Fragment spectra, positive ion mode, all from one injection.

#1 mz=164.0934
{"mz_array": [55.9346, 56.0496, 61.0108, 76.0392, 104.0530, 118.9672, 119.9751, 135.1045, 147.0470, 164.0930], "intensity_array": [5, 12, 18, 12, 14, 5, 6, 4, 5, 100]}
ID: Tentative composition C7H10N5+. A better scan would help confirm this. Retention 91 s.

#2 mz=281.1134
{"mz_array": [55.0545, 72.0807, 91.0543, 103.0539, 119.0492, 120.0807, 136.0757, 165.0547, 182.0807, 281.1102], "intensity_array": [8, 63, 4, 6, 3, 100, 17, 4, 8, 5], "annotation": ["C4H7+", "C4H10N+", "", "C8H7+ loss of C5H10N2O5", "", "C8H10N+ loss of C5H7NO5", "C8H10NO+ loss of C5H7NO4", "", "", ""]}
ID: Likely Asp-Phe, NC(CC(=O)O)C(=O)NC(Cc1ccccc1)C(=O)O or a close isomer (C13H16N2O5, [M+H]+). Confidence 0.82. Retention 99 s.
Structure candidates for C13H16N2O5 [M+H]+, most likely first: Asp-Phe, NC(CC(=O)O)C(=O)NC(Cc1ccccc1)C(=O)O: 0.82; none of these: 0.18

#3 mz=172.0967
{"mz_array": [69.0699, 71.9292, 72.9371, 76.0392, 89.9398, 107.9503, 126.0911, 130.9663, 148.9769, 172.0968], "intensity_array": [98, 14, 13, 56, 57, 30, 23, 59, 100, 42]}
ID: Tentative composition C8H14NO3+. Some main peaks are unassigned, so the spectrum may be mixed. Retention 108 s.

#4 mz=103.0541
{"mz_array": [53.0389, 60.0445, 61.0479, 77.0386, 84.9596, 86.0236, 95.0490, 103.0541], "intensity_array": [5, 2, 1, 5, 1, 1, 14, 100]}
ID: The ion is C8H7+. Retention 111 s.

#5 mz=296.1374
{"mz_array": [86.0968, 97.0287, 107.9836, 120.0814, 121.0851, 126.0556, 137.0467, 160.8702, 243.9053, 251.0789], "intensity_array": [3, 2, 2, 12, 9, 2, 100, 2, 2, 11], "annotation": ["", "", "", "C8H10N+ loss of C4H8N4O4", "", "", "C5H5N4O+ loss of C7H13NO3", "", "", "C10H11N4O4+ loss of C2H7N"]}
ID: Likely formula C12H17N5O4 ([M+H]+, ion C12H18N5O4+). Confidence 0.87. Retention 128 s.

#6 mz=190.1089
{"mz_array": [69.0703, 76.0398, 86.0969, 87.1002, 126.0923, 132.1029, 133.1062, 143.1187, 144.1225, 172.0978], "intensity_array": [94, 57, 92, 100, 21, 25, 56, 14, 60, 68], "annotation": ["C5H9+ loss of C3H7NO4", "C2H6NO2+ loss of C6H10O2", "C5H12N+ loss of C3H4O4", "", "C7H12NO+ loss of CH2O2 + H2O", "C6H14NO2+ loss of C2H2O2", "", "", "", "C8H14NO3+ loss of H2O"]}
ID: The ion is C8H16NO4+. Class: Carboxylic acids and derivatives. Confidence 1.00. Retention 130 s.

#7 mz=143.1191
{"mz_array": [55.0549, 69.0704, 75.0557, 84.9603, 86.0969, 97.0291, 97.0654, 116.9728, 120.0246, 125.0240], "intensity_array": [9, 21, 11, 7, 100, 12, 10, 11, 14, 23], "annotation": ["C4H7+ loss of C3H8N2O", "C5H9+ loss of C2H6N2O", "C2H7N2O+ loss of C5H8", "", "C5H12N+ loss of C2H3NO", "", "C6H9O+ loss of CH6N2", "", "", ""]}
ID: Likely formula C7H14N2O ([M+H]+, ion C7H15N2O+). Confidence 0.75. Retention 134 s.

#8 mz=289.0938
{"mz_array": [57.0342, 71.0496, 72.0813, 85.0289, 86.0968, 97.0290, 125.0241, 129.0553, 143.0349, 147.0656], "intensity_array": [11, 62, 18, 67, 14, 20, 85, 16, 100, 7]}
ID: Precursor loses C6H10O4 to 143.0349. Fragments with one fitting formula: 86.0968 C5H12N+, 85.0289 C4H5O2+, 72.0813 C4H10N+, 57.0342 C3H5O+. Formula: undetermined. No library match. Retention 169 s.

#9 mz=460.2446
{"mz_array": [70.0656, 72.0812, 84.0448, 84.0812, 86.0969, 102.0554, 129.1030, 147.0773, 147.1134, 173.1293], "intensity_array": [17, 41, 25, 20, 100, 17, 16, 11, 11, 26], "annotation": ["C4H8N+", "C4H10N+", "C4H6NO+", "C5H10N+", "C5H12N+", "C4H8NO2+", "C6H13N2O+", "C5H11N2O3+", "C6H15N2O2+", "C8H17N2O2+"]}
ID: Likely formula C19H33N5O8 ([M+H]+, ion C19H34N5O8+). Confidence 0.80. Retention 203 s.

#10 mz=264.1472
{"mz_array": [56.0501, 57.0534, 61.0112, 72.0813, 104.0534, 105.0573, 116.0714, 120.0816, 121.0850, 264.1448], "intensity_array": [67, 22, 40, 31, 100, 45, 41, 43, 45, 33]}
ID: Likely Leu-met, CSCCC(NC(=O)C(N)CC(C)C)C(=O)O or a close isomer (C11H22N2O3S, [M+H]+). Class: Carboxylic acids and derivatives. What was isolated is the M+1 isotope of that ion. Confidence 0.80. Retention 221 s.

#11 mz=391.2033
{"mz_array": [56.0500, 70.0656, 83.0608, 84.0449, 86.0969, 104.0535, 150.0592, 196.1454, 197.1294, 373.1923], "intensity_array": [32, 41, 82, 65, 100, 40, 81, 59, 30, 49], "annotation": ["C3H6N+", "C4H8N+", "C4H7N2+", "C4H6NO+", "C5H12N+", "C4H10NS+", "C5H12NO2S+", "C10H18N3O+ loss of C6H13NO4S", "C10H17N2O2+ loss of C6H14N2O3S", "C16H29N4O4S+ loss of H2O"]}
ID: [M+H]+ of C16H30N4O5S; a weak lead is Gln-Leu-Met, CSCCC(NC(=O)C(CC(C)C)NC(=O)C(N)CCC(N)=O)C(=O)O or something close to it. Class: Polypeptides. Confidence 0.52. Retention 223 s.
Structure candidates for C16H30N4O5S [M+H]+, most likely first: Gln-Leu-Met, CSCCC(NC(=O)C(CC(C)C)NC(=O)C(N)CCC(N)=O)C(=O)O: 0.17; Gln-Ile-Met, CCC(C)C(NC(=O)C(N)CCC(N)=O)C(=O)NC(CCSC)C(=O)O: 0.14; none of these: 0.69

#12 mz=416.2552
{"mz_array": [70.0655, 72.0812, 83.0608, 84.0449, 86.0969, 110.0719, 120.0815, 186.0883, 207.1146, 285.1618], "intensity_array": [17, 76, 24, 24, 92, 100, 32, 24, 14, 19], "annotation": ["C4H8N+", "C4H10N+", "C4H7N2+", "C4H6NO+", "C5H12N+", "C5H8N3+", "C8H10N+", "C7H12N3O3+", "C11H15N2O2+", "C17H21N2O2+ loss of CH13N3O4"]}
ID: Likely formula C18H33N5O6 ([M+H]+, ion C18H34N5O6+). Confidence 0.74. Retention 229 s.

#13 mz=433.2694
{"mz_array": [70.0656, 72.0813, 74.0604, 84.0812, 86.0969, 101.0714, 159.0925, 173.1295, 201.1246, 233.1508], "intensity_array": [59, 52, 90, 24, 54, 29, 31, 99, 35, 100], "annotation": ["C4H8N+", "C4H10N+", "C3H8NO+", "C5H10N+", "C5H12N+", "C4H9N2O+", "C10H11N2+", "C8H17N2O2+", "C9H17N2O3+", "C10H21N2O4+"]}
ID: Likely formula C19H36N4O7 ([M+H]+, ion C19H37N4O7+). Confidence 0.80. Retention 238 s.

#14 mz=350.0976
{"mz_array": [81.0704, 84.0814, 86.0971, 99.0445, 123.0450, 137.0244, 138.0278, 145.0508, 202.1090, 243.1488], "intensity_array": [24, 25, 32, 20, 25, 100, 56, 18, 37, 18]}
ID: Fragments with one fitting formula: 123.0450 C7H7O2+, 86.0971 C5H12N+, 84.0814 C5H10N+, 81.0704 C6H9+. Possible markers: 86.0971 (leucine or isoleucine immonium), 84.0814 (lysine or pipecolate immonium). Formula: undetermined. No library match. Retention 241 s.

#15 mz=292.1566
{"mz_array": [107.0498, 109.0653, 131.0710, 133.0655, 169.0869, 211.0761, 221.0979, 224.0846, 239.1079, 257.1183], "intensity_array": [10, 9, 9, 32, 9, 39, 13, 14, 100, 15], "annotation": ["C7H7O+ loss of C9H15NO3", "C7H9O+ loss of C9H13NO3", "C6H11O3+ loss of C10H11NO", "C9H9O+ loss of C7H13NO3", "C9H13O3+ loss of C7H9NO", "C14H11O2+ loss of C2H11NO2", "C16H13O+ loss of H9NO3", "C15H12O2+•", "C16H15O2+ loss of 2 H2O + NH3", "C16H17O3+ loss of H2O + NH3"]}
ID: Likely formula C16H18O4 ([M+NH4]+, ion C16H22NO4+). Confidence 0.73. Retention 250 s.
Structure candidates for C16H18O4 [M+NH4]+, most likely first: OCCc1ccc(O)c(-c2cc(CCO)ccc2O)c1: 0.33; none of these: 0.67

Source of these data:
Organism or sample type: Mus musculus
MS platform: Q Exactive
Project: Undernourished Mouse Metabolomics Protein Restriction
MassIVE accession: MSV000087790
